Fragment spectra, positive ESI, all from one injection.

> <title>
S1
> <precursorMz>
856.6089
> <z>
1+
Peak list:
79.0545, int 18 <C6H7+>; 91.0541, int 31 <C7H7+>; 93.0698, int 24 <C7H9+>; 100.1120, int 100 <C6H14N+>; 105.0704, int 18 <C8H9+>; 107.0860, int 13 <C8H11+>; 119.0862, int 13 <C9H11+>; 131.0862, int 16 <C10H11+>
144.1021, int 81 <C7H14NO2+>; 162.1127, int 30 <C7H16NO3+>; 200.1280, int 31 <C10H18NO3+>; 260.1520, int 13; 528.3696, int 43 <C32H50NO5+>; 529.3898, int 48 <C33H53O5+>; 530.3913, int 13; 546.3969, int 82
547.4012, int 86; 548.4025, int 20
$$$$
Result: Tentative composition C54H82NO7+. It comes off at 20.5 min.

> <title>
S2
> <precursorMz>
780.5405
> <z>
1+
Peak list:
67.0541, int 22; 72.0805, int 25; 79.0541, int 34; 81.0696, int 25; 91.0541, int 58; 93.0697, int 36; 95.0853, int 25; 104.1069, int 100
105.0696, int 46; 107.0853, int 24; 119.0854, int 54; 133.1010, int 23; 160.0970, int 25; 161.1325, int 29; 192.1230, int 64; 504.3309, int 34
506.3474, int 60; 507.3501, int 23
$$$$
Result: Fragments with one fitting formula: 161.1325 C12H17+, 160.0970 C7H14NO3+, 133.1010 C10H13+, 119.0854 C9H11+, 107.0853 C8H11+, 105.0696 C8H9+, 104.1069 C5H14NO+, 95.0853 C7H11+, 93.0697 C7H9+, 91.0541 C7H7+, 81.0696 C6H9+, 79.0541 C6H7+, 72.0805 C4H10N+, 67.0541 C5H7+. Often a marker: 104.1069 (choline), 91.0541 (benzyl or tropylium); isomers are possible. It comes off at 19.8 min.

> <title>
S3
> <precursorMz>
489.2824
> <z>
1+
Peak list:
155.0316, int 1 <C5H8NaO4+>; 323.1503, int 1; 459.1925, int 1; 459.2188, int 1; 459.2721, int 10 <C25H40NaO6+ (CH2O lost)>; 460.2777, int 2; 489.2824, int 100 <C26H42NaO7+ (precursor)>
$$$$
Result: Tentative composition C26H42NaO7+. It comes off at 20.1 min.

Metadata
Source given for the study: environmental samples
MS platform: Q Exactive
Preparation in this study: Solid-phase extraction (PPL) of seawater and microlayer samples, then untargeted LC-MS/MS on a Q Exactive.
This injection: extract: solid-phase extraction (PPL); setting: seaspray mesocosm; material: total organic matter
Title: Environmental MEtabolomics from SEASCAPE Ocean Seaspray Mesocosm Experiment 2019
